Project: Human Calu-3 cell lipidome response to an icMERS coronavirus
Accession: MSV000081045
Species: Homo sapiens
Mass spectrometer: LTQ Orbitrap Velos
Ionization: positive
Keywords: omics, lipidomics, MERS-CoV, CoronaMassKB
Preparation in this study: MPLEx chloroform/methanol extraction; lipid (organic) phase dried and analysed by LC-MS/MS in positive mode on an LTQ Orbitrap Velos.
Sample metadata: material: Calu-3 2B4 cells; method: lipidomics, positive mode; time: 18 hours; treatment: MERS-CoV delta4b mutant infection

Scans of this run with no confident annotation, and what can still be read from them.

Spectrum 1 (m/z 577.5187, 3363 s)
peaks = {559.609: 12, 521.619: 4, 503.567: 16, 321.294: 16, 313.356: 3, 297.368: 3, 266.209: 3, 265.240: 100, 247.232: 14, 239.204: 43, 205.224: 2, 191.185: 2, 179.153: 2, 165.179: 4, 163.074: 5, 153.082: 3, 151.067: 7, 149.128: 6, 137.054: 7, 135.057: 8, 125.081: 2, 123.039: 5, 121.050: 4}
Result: Ion formula probably C37H69O4+. Some main peaks are unassigned, so the spectrum may be mixed.

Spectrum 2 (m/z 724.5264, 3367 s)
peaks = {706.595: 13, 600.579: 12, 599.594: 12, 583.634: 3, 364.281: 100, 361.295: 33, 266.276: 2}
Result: Ion formula probably C41H75NO7P+. This scan alone may not settle the call.

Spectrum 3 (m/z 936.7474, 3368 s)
peaks = {589.483: (11, "C37H65O5+"), 313.274: (34, "C19H37O3+"), 295.227: (44, "C18H31O3+"), 277.216: (100, "C18H29O2+"), 259.206: (19, "C18H27O+"), 183.138: (11, "C11H19O2+"), 165.128: (31, "C11H17O+"), 163.112: (13, "C11H15O+"), 161.133: (16, "C12H17+"), 151.112: (16, "C10H15O+"), 149.096: (12, "C10H13O+"), 147.117: (20, "C11H15+"), 145.101: (11, "C11H13+"), 141.128: (10, "C9H17O+"), 139.112: (25, "C9H15O+"), 135.117: (16, "C10H15+"), 133.101: (15, "C10H13+"), 123.117: (12, "C9H15+"), 121.101: (41, "C9H13+"), 119.086: (14, "C9H11+"), 113.096: (17, "C7H13O+"), 109.101: (20, "C8H13+"), 107.085: (20, "C8H11+"), 105.070: (15, "C8H9+"), 99.080: (11, "C6H11O+"), 95.085: (50, "C7H11+"), 93.070: (26, "C7H9+"), 91.054: (15, "C7H7+")}
Result: Ion formula probably C55H102NO10+.

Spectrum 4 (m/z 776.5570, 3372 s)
peaks = {758.606: 11, 635.612: 5, 390.301: (100, "C24H40NO3+"), 387.338: 40, 292.312: 2}
Result: Ion formula probably C45H79NO7P+. Likely class: Glycerophospholipids. This scan alone may not settle the call.

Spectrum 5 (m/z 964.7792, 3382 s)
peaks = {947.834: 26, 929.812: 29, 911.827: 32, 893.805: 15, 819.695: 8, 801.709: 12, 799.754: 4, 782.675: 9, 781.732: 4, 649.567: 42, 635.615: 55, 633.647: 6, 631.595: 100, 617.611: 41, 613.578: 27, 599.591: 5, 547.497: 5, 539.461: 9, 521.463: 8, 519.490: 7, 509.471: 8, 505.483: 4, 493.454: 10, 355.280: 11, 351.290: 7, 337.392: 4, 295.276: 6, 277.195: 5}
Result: Ion formula probably C57H106NO10+. This scan alone may not settle the call.

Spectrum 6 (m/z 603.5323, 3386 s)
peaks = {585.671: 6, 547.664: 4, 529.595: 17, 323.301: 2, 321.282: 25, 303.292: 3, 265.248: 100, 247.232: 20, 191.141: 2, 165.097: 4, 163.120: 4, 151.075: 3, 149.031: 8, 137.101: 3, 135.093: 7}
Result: Ion formula probably C39H71O4+. Some main peaks are unassigned, so the spectrum may be mixed.

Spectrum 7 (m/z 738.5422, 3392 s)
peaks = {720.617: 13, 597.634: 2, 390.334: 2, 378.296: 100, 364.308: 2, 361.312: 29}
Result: Composition C42H77NO7P+; not identified further. This scan alone may not settle the call.

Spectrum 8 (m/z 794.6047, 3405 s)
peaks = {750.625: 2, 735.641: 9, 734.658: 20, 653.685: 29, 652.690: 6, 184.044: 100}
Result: Ion formula probably C46H85NO7P+. Likely class: Glycerophospholipids. This scan alone may not settle the call.

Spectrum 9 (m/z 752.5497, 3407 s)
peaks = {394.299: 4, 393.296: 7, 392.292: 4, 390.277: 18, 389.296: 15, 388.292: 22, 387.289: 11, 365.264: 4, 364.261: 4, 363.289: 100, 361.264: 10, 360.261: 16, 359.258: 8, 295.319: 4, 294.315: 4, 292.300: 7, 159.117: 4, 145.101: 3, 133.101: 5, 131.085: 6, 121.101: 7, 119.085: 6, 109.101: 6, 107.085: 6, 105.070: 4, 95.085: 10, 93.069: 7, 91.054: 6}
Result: Fragments with one fitting formula: 131.085 C10H11+, 121.101 C9H13+, 119.085 C9H11+, 109.101 C8H13+, 107.085 C8H11+, 95.085 C7H11+, 93.069 C7H9+, 91.054 C7H7+.

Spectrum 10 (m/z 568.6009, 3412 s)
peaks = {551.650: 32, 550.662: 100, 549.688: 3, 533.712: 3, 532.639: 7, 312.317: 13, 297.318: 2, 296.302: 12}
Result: Reads as inorganic or metal-containing ion.

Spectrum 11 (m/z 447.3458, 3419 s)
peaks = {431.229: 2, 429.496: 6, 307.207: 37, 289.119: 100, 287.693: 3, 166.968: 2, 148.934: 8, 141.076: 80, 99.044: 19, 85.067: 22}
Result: Ion formula probably C28H47O4+. This scan alone may not settle the call. Some main peaks are unassigned, so the spectrum may be mixed.

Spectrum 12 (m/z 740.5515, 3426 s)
peaks = {740.556: (30, "C40H80NNaO7P+ (precursor)"), 681.482: (100, "C37H71NaO7P+"), 599.497: 3, 577.519: 2, 557.490: (10, "C35H66NaO3+"), 535.508: (20, "C35H67O3+"), 379.280: 3, 378.276: 2, 363.280: 8, 362.277: 12, 361.274: (6, "C23H37O3+"), 279.268: (11, "C19H35O+"), 164.008: 3, 146.982: (36, "C2H5NaO4P+")}
Result: Likely formula C40H80NO7P ([M+Na]+, ion C40H80NNaO7P+). Likely class: Glycerophospholipids.

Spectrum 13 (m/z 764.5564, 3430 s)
peaks = {746.671: 16, 705.594: 2, 623.672: 4, 404.358: 32, 387.346: (45, "C23H47O4+"), 378.336: (100, "C24H44NO2+"), 361.351: 9, 280.323: 3, 185.025: 2, 184.041: 5}
Result: A weak lead: PC 36:4, C44H80NO8P, [M+H-H2O]+. This scan alone may not settle the call.

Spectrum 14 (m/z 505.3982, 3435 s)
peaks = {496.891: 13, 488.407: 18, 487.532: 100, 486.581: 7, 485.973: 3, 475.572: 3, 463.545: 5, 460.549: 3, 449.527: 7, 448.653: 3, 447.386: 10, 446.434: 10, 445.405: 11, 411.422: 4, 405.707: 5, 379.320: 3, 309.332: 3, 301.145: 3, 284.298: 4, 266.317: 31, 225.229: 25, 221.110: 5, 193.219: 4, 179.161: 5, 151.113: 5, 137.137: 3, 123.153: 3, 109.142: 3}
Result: Ion formula probably C30H53N2O4+. This scan alone may not settle the call. Some main peaks are unassigned, so the spectrum may be mixed.

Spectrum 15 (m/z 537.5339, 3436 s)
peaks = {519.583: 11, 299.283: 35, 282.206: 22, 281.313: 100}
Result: Composition C34H69N2O2+; not identified further. This scan alone may not settle the call. Some main peaks are unassigned, so the spectrum may be mixed.

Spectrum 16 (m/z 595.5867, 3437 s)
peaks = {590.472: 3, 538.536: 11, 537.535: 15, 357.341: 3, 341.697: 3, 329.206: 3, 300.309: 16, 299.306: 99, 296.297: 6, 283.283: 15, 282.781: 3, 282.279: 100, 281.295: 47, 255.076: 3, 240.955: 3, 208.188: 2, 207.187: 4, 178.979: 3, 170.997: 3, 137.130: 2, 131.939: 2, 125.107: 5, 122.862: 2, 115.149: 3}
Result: Fragments with one fitting formula: 125.107 C7H13N2+. Formula candidates: C36H75N4O2+, score 0.10.

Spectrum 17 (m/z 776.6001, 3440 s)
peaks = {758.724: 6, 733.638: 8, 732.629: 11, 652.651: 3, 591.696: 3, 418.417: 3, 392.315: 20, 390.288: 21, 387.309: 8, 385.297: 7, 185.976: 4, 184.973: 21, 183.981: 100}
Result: Ion formula probably C46H82NO8+. This scan alone may not settle the call. Some main peaks are unassigned, so the spectrum may be mixed.

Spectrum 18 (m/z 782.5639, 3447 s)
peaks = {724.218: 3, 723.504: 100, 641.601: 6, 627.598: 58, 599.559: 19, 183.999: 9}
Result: Ion formula probably C42H82NNaO8P+. Some main peaks are unassigned, so the spectrum may be mixed.

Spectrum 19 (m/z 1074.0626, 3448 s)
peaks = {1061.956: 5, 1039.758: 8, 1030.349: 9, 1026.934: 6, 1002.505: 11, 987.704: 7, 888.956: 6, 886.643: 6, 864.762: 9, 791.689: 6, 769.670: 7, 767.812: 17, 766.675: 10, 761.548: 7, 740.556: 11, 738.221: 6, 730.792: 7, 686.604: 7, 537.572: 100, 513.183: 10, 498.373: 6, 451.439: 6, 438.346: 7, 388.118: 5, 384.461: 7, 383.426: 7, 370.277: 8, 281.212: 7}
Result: Ion formula probably C68H137N4O4+. This ion alone may not settle the call. Some main peaks are unassigned, so the spectrum may be mixed.
